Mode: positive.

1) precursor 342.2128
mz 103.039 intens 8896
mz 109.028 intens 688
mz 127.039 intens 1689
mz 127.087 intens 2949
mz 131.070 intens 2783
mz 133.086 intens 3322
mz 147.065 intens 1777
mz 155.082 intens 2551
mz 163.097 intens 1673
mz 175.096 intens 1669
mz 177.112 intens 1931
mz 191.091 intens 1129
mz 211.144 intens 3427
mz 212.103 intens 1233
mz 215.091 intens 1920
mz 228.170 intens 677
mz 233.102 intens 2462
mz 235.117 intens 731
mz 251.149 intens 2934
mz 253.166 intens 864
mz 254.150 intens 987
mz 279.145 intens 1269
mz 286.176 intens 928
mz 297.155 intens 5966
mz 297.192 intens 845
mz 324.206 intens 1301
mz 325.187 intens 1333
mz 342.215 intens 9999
Ion formula probably C15H28N5O4+. This scan alone may not settle the call. Observed at 100 s.
Peak assignments: 103.039 = C4H7O3+; 109.028 = C6H5O2+; 127.039 = C6H7O3+; 127.087 = C6H11N2O+; 131.070 = C6H11O3+; 147.065 = C6H11O4+; 155.082 = C7H11N2O2+; 163.097 = C7H15O4+; 175.096 = C8H15O4+; 211.144 = C11H19N2O2+; 212.103 = C9H14N3O3+; 215.091 = C8H13N3O4+•; 228.170 = C11H22N3O2+; 253.166 = C12H21N4O2+; 254.150 = C12H20N3O3+; 279.145 = C13H19N4O3+; 286.176 = C13H24N3O4+; 297.192 = C14H25N4O3+; 325.187 = C15H25N4O4+; 342.215 = C15H28N5O4+ (precursor)

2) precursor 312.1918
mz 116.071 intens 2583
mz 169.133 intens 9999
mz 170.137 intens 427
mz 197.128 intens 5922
[M+H]+ of C15H25N3O4; a weak lead is Pro-Val-Pro, CC(C)C(NC(=O)C1CCCN1)C(=O)N1CCCC1C(=O)O or something close to it. Observed at 111 s.
Candidates for C15H25N3O4 [M+H]+, with the chance of each: Pro-Val-Pro, CC(C)C(NC(=O)C1CCCN1)C(=O)N1CCCC1C(=O)O (0.30); Val-pro-pro, CC(C)C(N)C(=O)N1CCCC1C(=O)N1CCCC1C(=O)O (0.11); other (0.59)
Peak assignments: 116.071 = C5H10NO2+; 169.133 = C9H17N2O+; 197.128 = C10H17N2O2+

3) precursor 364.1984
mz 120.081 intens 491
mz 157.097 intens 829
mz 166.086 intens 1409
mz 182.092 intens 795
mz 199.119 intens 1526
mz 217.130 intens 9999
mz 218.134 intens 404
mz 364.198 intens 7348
[M+H]+ of C17H25N5O4; a weak lead is CC(=O)NC(CCCN=C(N)N)C(=O)NC(Cc1ccccc1)C(=O)O or something close to it. Observed at 115 s.
Candidates for C17H25N5O4 [M+H]+, with the chance of each: CC(=O)NC(CCCN=C(N)N)C(=O)NC(Cc1ccccc1)C(=O)O (0.41); other (0.59)
Peak assignments: 120.081 = C8H10N+; 157.097 = C7H13N2O2+; 166.086 = C9H12NO2+; 182.092 = C8H12N3O2+; 199.119 = C8H15N4O2+; 217.130 = C8H17N4O3+; 364.198 = C17H26N5O4+ (precursor)

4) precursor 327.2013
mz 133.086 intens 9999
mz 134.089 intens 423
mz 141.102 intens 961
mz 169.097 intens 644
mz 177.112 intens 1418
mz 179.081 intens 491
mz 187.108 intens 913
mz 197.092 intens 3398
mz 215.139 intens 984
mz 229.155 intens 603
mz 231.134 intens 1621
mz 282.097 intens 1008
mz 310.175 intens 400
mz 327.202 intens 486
[M+H]+ of C14H30O8; best candidate, uncertain: heptaethylene glycol, OCCOCCOCCOCCOCCOCCOCCO. Observed at 119 s.
Candidates for C14H30O8 [M+H]+, with the chance of each: heptaethylene glycol, OCCOCCOCCOCCOCCOCCOCCO (0.62); other (0.38)

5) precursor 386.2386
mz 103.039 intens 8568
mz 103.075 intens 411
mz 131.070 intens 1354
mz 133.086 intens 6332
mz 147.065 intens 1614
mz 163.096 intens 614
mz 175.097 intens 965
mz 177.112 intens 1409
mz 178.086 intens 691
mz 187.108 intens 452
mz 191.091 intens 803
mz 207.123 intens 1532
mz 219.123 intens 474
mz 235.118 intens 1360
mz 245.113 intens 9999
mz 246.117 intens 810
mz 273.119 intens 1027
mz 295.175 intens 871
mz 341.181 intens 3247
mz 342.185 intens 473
Ion formula probably C16H36NO9+. Observed at 122 s.
Peak assignments: 103.039 = C4H7O3+; 103.075 = C5H11O2+; 131.070 = C6H11O3+; 147.065 = C6H11O4+; 163.096 = C7H15O4+; 175.097 = C8H15O4+; 178.086 = C10H12NO2+; 191.091 = C8H15O5+; 207.123 = C9H19O5+; 295.175 = C13H27O7+; 341.181 = C14H29O9+

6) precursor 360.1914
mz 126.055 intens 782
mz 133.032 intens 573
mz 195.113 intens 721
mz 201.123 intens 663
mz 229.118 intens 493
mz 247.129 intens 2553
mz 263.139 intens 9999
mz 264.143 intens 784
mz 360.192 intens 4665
[M+H]+ of C19H25N3O4; a weak lead is Pro-Pro-Phe, O=C(O)C(Cc1ccccc1)NC(=O)C1CCCN1C(=O)C1CCCN1 or something close to it. Observed at 131 s.
Candidates for C19H25N3O4 [M+H]+, with the chance of each: Pro-Pro-Phe, O=C(O)C(Cc1ccccc1)NC(=O)C1CCCN1C(=O)C1CCCN1 (0.52); Pro-Phe-Pro, O=C(NC(Cc1ccccc1)C(=O)N1CCCC1C(=O)O)C1CCCN1 (0.07); Phe-Pro-Pro, NC(Cc1ccccc1)C(=O)N1CCCC1C(=O)N1CCCC1C(=O)O (0.03); other (0.38)
Peak assignments: 126.055 = C6H8NO2+; 195.113 = C10H15N2O2+; 201.123 = C9H17N2O3+; 229.118 = C10H17N2O4+; 263.139 = C14H19N2O3+; 360.192 = C19H26N3O4+ (precursor)

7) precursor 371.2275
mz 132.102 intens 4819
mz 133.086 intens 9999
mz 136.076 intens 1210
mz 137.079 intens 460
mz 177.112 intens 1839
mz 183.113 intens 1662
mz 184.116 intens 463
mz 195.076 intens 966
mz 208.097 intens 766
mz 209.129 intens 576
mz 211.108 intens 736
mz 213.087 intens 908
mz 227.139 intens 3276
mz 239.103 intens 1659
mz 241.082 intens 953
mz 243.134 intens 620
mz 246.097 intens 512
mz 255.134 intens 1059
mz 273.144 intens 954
Ion formula probably C16H35O9+. This scan alone may not settle the call. Much of the strong signal is not assigned to this ion. Observed at 132 s.

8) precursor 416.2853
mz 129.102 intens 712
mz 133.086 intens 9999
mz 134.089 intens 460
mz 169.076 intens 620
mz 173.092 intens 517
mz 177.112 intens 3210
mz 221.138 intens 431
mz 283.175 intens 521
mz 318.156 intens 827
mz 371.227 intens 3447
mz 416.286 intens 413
C18H42NO9+; most likely C18H38O9 as [M+NH4]+. No structure assigned. This scan alone may not settle the call. Observed at 133 s.
Peak assignments: 221.138 = C10H21O5+; 283.175 = C12H27O7+; 371.227 = C16H35O9+; 416.286 = C18H42NO9+ (precursor)

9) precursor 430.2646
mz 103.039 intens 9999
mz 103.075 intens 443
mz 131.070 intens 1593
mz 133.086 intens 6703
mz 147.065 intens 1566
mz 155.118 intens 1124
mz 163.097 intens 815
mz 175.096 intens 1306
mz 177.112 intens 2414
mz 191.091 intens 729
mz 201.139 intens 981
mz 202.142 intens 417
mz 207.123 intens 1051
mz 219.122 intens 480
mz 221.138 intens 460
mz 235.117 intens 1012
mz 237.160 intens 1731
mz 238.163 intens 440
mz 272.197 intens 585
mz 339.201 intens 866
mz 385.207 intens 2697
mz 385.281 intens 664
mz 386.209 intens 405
C18H40NO10+; most likely C18H36O10 as [M+NH4]+. No structure assigned. Observed at 136 s.
Peak assignments: 103.039 = C4H7O3+; 103.075 = C5H11O2+; 131.070 = C6H11O3+; 147.065 = C6H11O4+; 163.097 = C7H15O4+; 175.096 = C8H15O4+; 191.091 = C8H15O5+; 207.123 = C9H19O5+; 219.122 = C10H19O5+; 221.138 = C10H21O5+; 235.117 = C10H19O6+; 339.201 = C15H31O8+; 385.207 = C16H33O10+

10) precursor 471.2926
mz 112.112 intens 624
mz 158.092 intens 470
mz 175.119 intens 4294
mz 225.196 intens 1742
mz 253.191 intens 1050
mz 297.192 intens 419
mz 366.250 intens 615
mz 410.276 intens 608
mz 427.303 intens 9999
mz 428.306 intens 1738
Mass differences fit CO2 to 427.303. Fragments with one fitting formula: 112.112 C7H14N+. Observed at 137 s.

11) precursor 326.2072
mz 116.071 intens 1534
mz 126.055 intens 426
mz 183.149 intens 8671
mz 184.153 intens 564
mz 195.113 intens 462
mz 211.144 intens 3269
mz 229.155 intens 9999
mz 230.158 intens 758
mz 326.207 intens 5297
[M+H]+ of C16H27N3O4; a weak lead is Pro-Pro-Ile, CCC(C)C(NC(=O)C1CCCN1C(=O)C1CCCN1)C(=O)O or something close to it. Likely class: Polypeptides. Observed at 140 s.
Candidates for C16H27N3O4 [M+H]+, with the chance of each: Pro-Ile-Pro, CCC(C)C(NC(=O)C1CCCN1)C(=O)N1CCCC1C(=O)O (0.20); Pro-Pro-Ile, CCC(C)C(NC(=O)C1CCCN1C(=O)C1CCCN1)C(=O)O (0.11); Pro-Leu-Pro, CC(C)CC(NC(=O)C1CCCN1)C(=O)N1CCCC1C(=O)O (0.08); Pro-Pro-Leu, CC(C)CC(NC(=O)C1CCCN1C(=O)C1CCCN1)C(=O)O (0.05); other (0.56)
Peak assignments: 116.071 = C5H10NO2+; 126.055 = C6H8NO2+; 183.149 = C10H19N2O+; 195.113 = C10H15N2O2+; 211.144 = C11H19N2O2+; 229.155 = C11H21N2O3+; 326.207 = C16H28N3O4+ (precursor)

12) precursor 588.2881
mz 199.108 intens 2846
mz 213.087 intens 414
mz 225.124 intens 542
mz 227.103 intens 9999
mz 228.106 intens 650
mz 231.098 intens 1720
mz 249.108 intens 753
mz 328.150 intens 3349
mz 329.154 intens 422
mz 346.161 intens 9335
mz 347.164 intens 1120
[M+H]+ of C25H41N5O11; a weak lead is CC(C)CC(N)C(=O)N1CCCC1C(=O)NC(CCC(=O)O)C(=O)NC(C(=O)NC(CCC(=O)O)C(=O)O)C(C)O or something close to it. Observed at 140 s.
Peak assignments: 199.108 = C9H15N2O3+; 213.087 = C9H13N2O4+; 225.124 = C11H17N2O3+; 227.103 = C10H15N2O4+; 231.098 = C9H15N2O5+; 249.108 = C9H17N2O6+; 328.150 = C14H22N3O6+; 346.161 = C14H24N3O7+

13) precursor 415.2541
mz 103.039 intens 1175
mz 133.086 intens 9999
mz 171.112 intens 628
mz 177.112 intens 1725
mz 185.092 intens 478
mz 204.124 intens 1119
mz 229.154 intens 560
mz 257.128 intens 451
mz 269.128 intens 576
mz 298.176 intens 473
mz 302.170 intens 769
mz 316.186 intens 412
[M+H]+ of C18H38O10, probably Nonaethylene glycol, OCCOCCOCCOCCOCCOCCOCCOCCOCCO. Observed at 144 s.
Candidates for C18H38O10 [M+H]+, with the chance of each: Nonaethylene glycol, OCCOCCOCCOCCOCCOCCOCCOCCOCCO (0.83); other (0.17)
Peak assignments: 103.039 = C4H7O3+

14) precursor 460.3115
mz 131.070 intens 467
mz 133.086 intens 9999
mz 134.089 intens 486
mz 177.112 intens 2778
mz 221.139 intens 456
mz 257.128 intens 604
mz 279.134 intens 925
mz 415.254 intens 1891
Ion formula probably C20H46NO10+. Observed at 145 s.
Candidates for C20H42O10 [M+NH4]+, with the chance of each: PEG-10EO, CCOCCOCCOCCOCCOCCOCCOCCOCCOCCO (0.11); CCC(O)COCCOCCOCCOCCOCCOCCOCCOCCO (0.04); other (0.85)
Peak assignments: 131.070 = C6H11O3+; 221.139 = C10H21O5+; 415.254 = C18H39O10+

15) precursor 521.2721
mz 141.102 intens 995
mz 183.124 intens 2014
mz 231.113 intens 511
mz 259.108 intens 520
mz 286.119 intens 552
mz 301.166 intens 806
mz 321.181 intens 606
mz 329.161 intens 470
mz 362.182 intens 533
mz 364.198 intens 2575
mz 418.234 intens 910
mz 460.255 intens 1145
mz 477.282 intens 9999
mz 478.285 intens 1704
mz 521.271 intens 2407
Ion formula probably C24H37N6O7+. Observed at 150 s.
Peak assignments: 141.102 = C7H13N2O+; 183.124 = C8H15N4O+; 231.113 = C13H15N2O2+; 259.108 = C14H15N2O3+; 286.119 = C15H16N3O3+; 321.181 = C17H25N2O4+; 362.182 = C17H24N5O4+; 364.198 = C17H26N5O4+; 418.234 = C22H32N3O5+; 460.255 = C23H34N5O5+; 477.282 = C23H37N6O5+; 521.271 = C24H37N6O7+ (precursor)

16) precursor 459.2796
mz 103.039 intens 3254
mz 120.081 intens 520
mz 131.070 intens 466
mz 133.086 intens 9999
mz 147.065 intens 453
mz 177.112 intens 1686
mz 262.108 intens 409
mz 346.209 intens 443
[M+H]+ of C20H42O11, probably decaethylene glycol, OCCOCCOCCOCCOCCOCCOCCOCCOCCOCCO. Observed at 155 s.
Candidates for C20H42O11 [M+H]+, with the chance of each: decaethylene glycol, OCCOCCOCCOCCOCCOCCOCCOCCOCCOCCO (0.83); other (0.17)
Peak assignments: 103.039 = C4H7O3+; 131.070 = C6H11O3+; 147.065 = C6H11O4+

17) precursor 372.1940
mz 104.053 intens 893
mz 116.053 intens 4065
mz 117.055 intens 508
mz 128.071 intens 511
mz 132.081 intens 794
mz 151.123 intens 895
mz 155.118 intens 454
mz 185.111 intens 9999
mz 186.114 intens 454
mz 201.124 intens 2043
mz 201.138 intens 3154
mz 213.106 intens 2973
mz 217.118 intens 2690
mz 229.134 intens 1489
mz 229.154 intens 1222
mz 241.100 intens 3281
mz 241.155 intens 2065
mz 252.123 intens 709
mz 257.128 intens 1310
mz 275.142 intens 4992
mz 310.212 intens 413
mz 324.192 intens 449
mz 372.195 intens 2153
Ion formula probably C17H30N3O4S+. This scan alone may not settle the call. Observed at 155 s.
Peak assignments: 104.053 = C4H10NS+; 116.053 = C5H10NS+; 128.071 = C6H10NO2+; 132.081 = C9H10N+; 151.123 = C9H15N2+; 155.118 = C8H15N2O+; 185.111 = C9H17N2S+; 201.124 = C9H17N2O3+; 201.138 = C13H17N2+; 213.106 = C10H17N2OS+; 217.118 = C9H17N2O4+; 229.134 = C14H17N2O+; 229.154 = C11H21N2O3+; 241.100 = C11H17N2O2S+; 241.155 = C12H21N2O3+; 252.123 = C13H18NO4+; 257.128 = C15H17N2O2+; 275.142 = C12H23N2O3S+; 310.212 = C16H28N3O3+; 324.192 = C16H26N3O4+; 372.195 = C17H30N3O4S+ (precursor)

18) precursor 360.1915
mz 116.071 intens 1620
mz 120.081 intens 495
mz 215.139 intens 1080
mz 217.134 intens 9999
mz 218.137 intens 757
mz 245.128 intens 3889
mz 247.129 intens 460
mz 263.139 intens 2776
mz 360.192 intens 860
[M+H]+ of C19H25N3O4; probably Pro-Phe-Pro, O=C(NC(Cc1ccccc1)C(=O)N1CCCC1C(=O)O)C1CCCN1 or a near isomer. Observed at 156 s.
Candidates for C19H25N3O4 [M+H]+, with the chance of each: Pro-Phe-Pro, O=C(NC(Cc1ccccc1)C(=O)N1CCCC1C(=O)O)C1CCCN1 (0.72); Phe-Pro-Pro, NC(Cc1ccccc1)C(=O)N1CCCC1C(=O)N1CCCC1C(=O)O (0.08); other (0.20)
Peak assignments: 116.071 = C5H10NO2+; 120.081 = C8H10N+; 215.139 = C10H19N2O3+; 217.134 = C13H17N2O+; 245.128 = C14H17N2O2+; 263.139 = C14H19N2O3+; 360.192 = C19H26N3O4+ (precursor)

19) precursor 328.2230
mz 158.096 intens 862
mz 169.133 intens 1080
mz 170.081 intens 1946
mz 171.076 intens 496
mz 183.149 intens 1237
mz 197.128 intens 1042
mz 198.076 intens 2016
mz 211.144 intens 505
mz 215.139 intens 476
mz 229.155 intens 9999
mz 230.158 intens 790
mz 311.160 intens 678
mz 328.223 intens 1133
C16H30N3O4+; most likely C16H29N3O4 as [M+H]+. No structure assigned. Observed at 161 s.
Candidates for C16H29N3O4 [M+H]+, with the chance of each: Diprotin B, CC(C)CC(NC(=O)C1CCCN1C(=O)C(N)C(C)C)C(=O)O (0.19); CCC(C)C(NC(=O)C1CCCN1C(=O)C(N)C(C)C)C(=O)O (0.09); other (0.72)
Peak assignments: 158.096 = C11H12N+; 169.133 = C9H17N2O+; 170.081 = C8H12NO3+; 171.076 = C7H11N2O3+; 183.149 = C10H19N2O+; 197.128 = C10H17N2O2+; 198.076 = C9H12NO4+; 211.144 = C11H19N2O2+; 215.139 = C10H19N2O3+; 229.155 = C11H21N2O3+; 328.223 = C16H30N3O4+ (precursor)

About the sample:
Organism or sample type: Bacillus sp. OV752
MS platform: Q Exactive
Sample metadata: medium: R2A; strain: Bacillus sp. OV752; method: C18 reverse phase, positive mode, Q Exactive; material: culture supernatant; extract: methanol-water (1:1)
Data set: Populus trees 153 microbial isolates
